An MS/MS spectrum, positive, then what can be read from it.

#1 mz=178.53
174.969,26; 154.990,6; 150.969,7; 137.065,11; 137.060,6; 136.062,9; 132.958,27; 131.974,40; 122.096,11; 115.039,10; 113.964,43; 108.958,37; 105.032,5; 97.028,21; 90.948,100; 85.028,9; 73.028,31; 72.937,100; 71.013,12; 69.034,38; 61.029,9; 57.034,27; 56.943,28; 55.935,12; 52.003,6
No confident formula. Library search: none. Observed at 11.7 min.

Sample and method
Instrument: Q Exactive
Study design: Reference metabolite standards were measured by pHILIC and HILIC LC-MS and MS/MS for metabolite identification. Standards were split into three mixtures to limit solubility, co-elution and isomer problems.
Method: MS/MS fragmentation, positive mode
Material: metabolite standard mixture 2 (amino acids, organic acids, sugars, lactones, carnitine, choline)
Run type: standard
Project: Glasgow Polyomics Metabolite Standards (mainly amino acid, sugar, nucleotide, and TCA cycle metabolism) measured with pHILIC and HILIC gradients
Tags: Metabolite Standards, Reference Compounds, Amino acids, Sugars, TCA cycle intermediates, pHILIC
MassIVE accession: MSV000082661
